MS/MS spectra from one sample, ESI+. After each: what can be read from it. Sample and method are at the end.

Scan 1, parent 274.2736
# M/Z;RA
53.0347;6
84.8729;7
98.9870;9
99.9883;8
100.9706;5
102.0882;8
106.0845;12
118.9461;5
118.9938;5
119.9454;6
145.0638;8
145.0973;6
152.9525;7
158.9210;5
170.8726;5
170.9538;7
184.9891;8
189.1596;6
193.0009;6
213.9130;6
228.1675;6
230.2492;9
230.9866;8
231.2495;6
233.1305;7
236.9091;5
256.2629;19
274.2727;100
Ion formula probably C16H36NO2+. Retention 4.1 min.

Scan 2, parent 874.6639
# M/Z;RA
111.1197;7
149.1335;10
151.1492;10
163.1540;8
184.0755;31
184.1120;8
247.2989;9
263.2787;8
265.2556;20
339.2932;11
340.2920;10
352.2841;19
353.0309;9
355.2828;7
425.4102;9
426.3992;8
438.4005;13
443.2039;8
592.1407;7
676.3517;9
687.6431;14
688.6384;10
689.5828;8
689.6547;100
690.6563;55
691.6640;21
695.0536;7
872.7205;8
By mass alone: 163.1540 C6H19N4O+. Formula: undetermined. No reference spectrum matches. Retention 12.0 min.

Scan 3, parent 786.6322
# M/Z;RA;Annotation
109.0996;9;C8H13+
127.1410;11;
131.9165;9;
137.1333;16;C10H17+
139.1107;13;C9H15O+
183.1422;9;
184.0734;100;C5H15NO4P+
185.0758;27;
201.1238;9;
235.9713;11;
304.2357;9;
313.2678;13;
339.2886;70;C21H39O3+
340.2963;11;
350.1926;11;
350.3729;9;
363.3618;10;C25H47O+
395.3450;14;
405.2736;9;C21H42O5P+
448.3538;20;C24H51NO4P+
577.5374;10;
603.5396;23;
605.5497;29;C39H73O4+
646.6215;9;C39H85NO3P+
747.1363;9;
783.5768;9;
784.5787;12;
786.6265;11;C45H89NO7P+ precursor
Ion formula probably C45H89NO7P+. Retention 11.5 min.

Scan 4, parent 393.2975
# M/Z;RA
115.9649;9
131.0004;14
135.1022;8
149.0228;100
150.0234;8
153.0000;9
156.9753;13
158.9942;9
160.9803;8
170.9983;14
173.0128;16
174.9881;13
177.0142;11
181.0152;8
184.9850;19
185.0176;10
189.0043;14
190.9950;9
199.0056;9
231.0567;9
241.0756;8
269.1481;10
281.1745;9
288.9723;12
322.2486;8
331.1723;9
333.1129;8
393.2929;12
Ion formula probably C22H42NaO4+. This spectrum alone may not be enough to confirm it. Retention 11.1 min.

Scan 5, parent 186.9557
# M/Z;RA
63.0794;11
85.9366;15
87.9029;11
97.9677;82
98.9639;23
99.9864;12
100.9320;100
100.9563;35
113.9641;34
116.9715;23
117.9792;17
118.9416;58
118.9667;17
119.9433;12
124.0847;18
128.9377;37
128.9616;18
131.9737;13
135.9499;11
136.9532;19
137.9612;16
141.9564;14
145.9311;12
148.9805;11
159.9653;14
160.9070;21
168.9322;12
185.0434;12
Reads as inorganic or metal-containing ion. This scan alone may not settle the call. Retention 16.7 min.

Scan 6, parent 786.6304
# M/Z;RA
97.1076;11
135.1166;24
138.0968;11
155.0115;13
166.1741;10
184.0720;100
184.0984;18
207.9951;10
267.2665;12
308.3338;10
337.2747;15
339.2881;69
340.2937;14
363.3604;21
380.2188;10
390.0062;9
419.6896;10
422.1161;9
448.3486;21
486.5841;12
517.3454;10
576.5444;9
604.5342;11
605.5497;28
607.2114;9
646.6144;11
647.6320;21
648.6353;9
By mass alone: 135.1166 C10H15+. Formula: undetermined. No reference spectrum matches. Retention 11.4 min.

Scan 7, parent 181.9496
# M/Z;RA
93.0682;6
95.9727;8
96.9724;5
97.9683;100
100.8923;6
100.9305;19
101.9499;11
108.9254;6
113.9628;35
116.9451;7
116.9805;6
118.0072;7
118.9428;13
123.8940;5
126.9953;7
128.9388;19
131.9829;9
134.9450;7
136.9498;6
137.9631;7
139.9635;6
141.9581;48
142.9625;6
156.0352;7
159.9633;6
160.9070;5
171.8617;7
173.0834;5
Reads as inorganic or metal-containing ion. Retention 16.7 min.

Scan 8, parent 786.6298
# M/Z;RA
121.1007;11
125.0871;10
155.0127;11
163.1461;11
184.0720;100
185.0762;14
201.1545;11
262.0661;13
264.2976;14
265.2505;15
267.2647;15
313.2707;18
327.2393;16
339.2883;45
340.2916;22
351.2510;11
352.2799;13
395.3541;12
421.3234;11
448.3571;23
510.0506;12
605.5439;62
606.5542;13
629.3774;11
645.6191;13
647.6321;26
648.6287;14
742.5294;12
By mass alone: 121.1007 C9H13+. Formula: undetermined. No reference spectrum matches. Retention 11.7 min.

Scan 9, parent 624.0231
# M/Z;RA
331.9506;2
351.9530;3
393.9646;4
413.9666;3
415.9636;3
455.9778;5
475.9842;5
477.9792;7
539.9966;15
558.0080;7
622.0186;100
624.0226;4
Reads as inorganic or metal-containing ion. Retention 11.8 min.

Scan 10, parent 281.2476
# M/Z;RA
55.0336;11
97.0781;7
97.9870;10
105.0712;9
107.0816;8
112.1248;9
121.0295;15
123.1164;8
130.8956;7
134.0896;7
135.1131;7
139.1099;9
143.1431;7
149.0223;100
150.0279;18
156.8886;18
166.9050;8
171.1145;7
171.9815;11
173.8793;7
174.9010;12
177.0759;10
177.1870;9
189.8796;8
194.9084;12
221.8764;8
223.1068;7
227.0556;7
Ion formula probably C18H33O2+. Some main peaks are unassigned, so the spectrum may be mixed. Retention 7.2 min.

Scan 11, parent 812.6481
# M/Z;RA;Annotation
135.1202;19;
153.1259;11;C10H17O+
184.0713;100;C5H15NO4P+
207.9962;26;
239.2490;11;
263.2543;14;
265.2577;12;
308.2903;29;
337.2732;94;C21H37O3+
338.2766;22;
339.2861;65;C21H39O3+
339.9230;12;
340.2886;20;
351.2523;11;C21H35O4+
366.9362;11;
371.3971;11;
378.9510;12;
391.3914;21;C27H51O+
394.8517;11;
442.1414;11;
460.2883;13;
474.3673;15;C26H53NO4P+
475.3642;22;
476.3769;19;
476.4412;11;C31H58NO2+
521.9972;15;
627.5324;14;
673.6422;11;
Ion formula probably C47H91NO7P+. Retention 11.9 min.

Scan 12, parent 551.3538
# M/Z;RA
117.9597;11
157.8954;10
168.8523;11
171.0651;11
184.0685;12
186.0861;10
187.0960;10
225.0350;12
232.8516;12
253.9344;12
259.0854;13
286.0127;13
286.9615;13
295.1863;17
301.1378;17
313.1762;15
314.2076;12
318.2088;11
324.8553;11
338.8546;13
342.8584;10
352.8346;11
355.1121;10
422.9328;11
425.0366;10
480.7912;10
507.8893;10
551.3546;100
Ion formula probably C29H52NaO8+. This ion alone may not settle the call. Retention 6.9 min.

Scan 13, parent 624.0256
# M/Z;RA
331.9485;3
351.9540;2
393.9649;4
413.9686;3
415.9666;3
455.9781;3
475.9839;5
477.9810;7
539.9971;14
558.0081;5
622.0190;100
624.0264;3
Reads as inorganic or metal-containing ion. This scan alone may not settle the call. Retention 11.7 min.

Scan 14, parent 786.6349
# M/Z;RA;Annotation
109.1020;11;C8H13+
123.1188;13;
127.1164;12;
135.1172;10;C10H15+
137.0895;10;
140.1508;10;
155.0066;15;
184.0728;100;C5H15NO4P+
197.2273;12;C14H29+
265.2458;10;
267.2600;11;
291.2033;10;
296.9710;10;
339.2859;52;C21H39O3+
340.2910;11;
341.3000;15;
352.3423;10;
363.3664;12;
422.2427;11;C23H37NO4P+
454.1356;10;
458.2751;10;
534.2690;10;
603.5466;11;
604.5331;10;
605.5485;34;C39H73O4+
606.5504;14;
646.6162;12;
647.6395;18;
Ion formula probably C45H89NO7P+. Class: Glycerophospholipids. Retention 11.1 min.

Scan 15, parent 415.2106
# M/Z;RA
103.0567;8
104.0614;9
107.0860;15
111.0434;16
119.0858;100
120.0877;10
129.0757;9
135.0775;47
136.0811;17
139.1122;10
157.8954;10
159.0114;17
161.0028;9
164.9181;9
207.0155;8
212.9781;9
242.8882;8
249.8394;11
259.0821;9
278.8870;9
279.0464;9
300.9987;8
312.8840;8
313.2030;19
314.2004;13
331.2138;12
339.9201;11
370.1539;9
Ion formula probably C24H31O6+. This scan alone may not settle the call. Retention 5.0 min.

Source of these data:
Acquired on: maXis
Sample: method: organic extract, maXis; run type: blank
Dataset: Human dataset
Keywords: Human, Gastrointestinal tract
MassIVE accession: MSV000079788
